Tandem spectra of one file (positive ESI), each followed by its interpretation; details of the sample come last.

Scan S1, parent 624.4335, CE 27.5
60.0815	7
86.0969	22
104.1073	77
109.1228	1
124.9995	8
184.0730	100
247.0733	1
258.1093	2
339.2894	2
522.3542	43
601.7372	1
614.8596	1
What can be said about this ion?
Candidate ion formulas, none certain: C35H59N3NaO5+ (93% of fragment height). By mass alone: 104.1073 C5H14NO+, 86.0969 C5H12N+, 60.0815 C3H10N+.

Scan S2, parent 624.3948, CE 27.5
55.0186	5	C3H3O+
55.0550	5	C4H7+
57.0705	6	C4H9+
60.9829	3
67.0550	7	C5H7+
69.0341	24	C4H5O+
69.0705	22	C5H9+
71.0498	13	C4H7O+
73.0289	5	C3H5O2+
79.0546	6	C6H7+
81.0340	24	C5H5O+
81.0704	26	C6H9+
83.0862	8	C6H11+
85.0290	5	C4H5O2+
85.1018	4
93.0699	5	C7H9+
95.0857	22	C7H11+
97.0285	27	C5H5O2+
97.1015	14	C7H13+
99.0444	88	C5H7O2+
107.0857	6	C8H11+
109.0285	34	C6H5O2+
109.1014	15	C8H13+
121.1010	16	C9H13+
127.0388	98	C6H7O3+
135.1168	14	C10H15+
145.0490	5	C6H9O4+
149.1323	6	C11H17+
184.0731	21	C9H12O4+•
194.0638	3
301.7114	4
409.2939	17
427.3050	100	C24H43O6+
What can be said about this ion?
Tentatively CCCCCCCCC=CCCCCCCCC(=O)OCC1OC(OC2OC(CO)C(O)C(O)C2O)C(O)C(O)C1O or a related isomer (C30H54O12, [M+NH4]+).

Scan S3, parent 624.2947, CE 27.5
58.9958	6	C2H3S+
76.0222	44	C2H6NS+
84.0451	5	C4H6NO+
107.0859	4	C8H11+
116.0164	9	C4H6NOS+
119.0857	4	C9H11+
130.0500	7	C5H8NO3+
133.1010	7	C10H13+
135.0807	4	C9H11O+
142.0320	7	C6H8NOS+
144.0111	10	C5H6NO2S+
145.1011	3	C11H13+
147.0803	19	C10H11O+
147.1168	4	C11H15+
149.0959	5	C10H13O+
159.1167	5	C12H15+
161.0958	4	C11H13O+
162.0217	45	C5H8NO3S+
170.0274	5	C7H8NO2S+
173.0963	5	C12H13O+
173.1320	11	C13H17+
179.0482	33	C5H11N2O3S+
187.1118	4	C13H15O+
201.1275	3	C14H17O+
215.1429	8	C15H19O+
233.0585	18
253.1947	5	C19H25+
257.1893	5	C18H25O+
263.1793	5
271.2053	4	C19H27O+
281.1896	22
299.2000	29	C20H27O2+
308.0905	10	C10H18N3O6S+
317.2117	6	C20H29O3+
606.2848	7	C30H44N3O8S+
624.2943	100	C30H46N3O9S+ precursor
Best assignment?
Ion C30H46N3O9S+, likely [M+H]+ of C30H45N3O9S; structure open. Likely class: Carboxylic acids and derivatives.

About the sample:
Species named by the depositors: Oryza sativa
Mass spectrometer: Q Exactive
Title: Reference metabolome of Oryza sativa, several tissues, redundant spectra removed
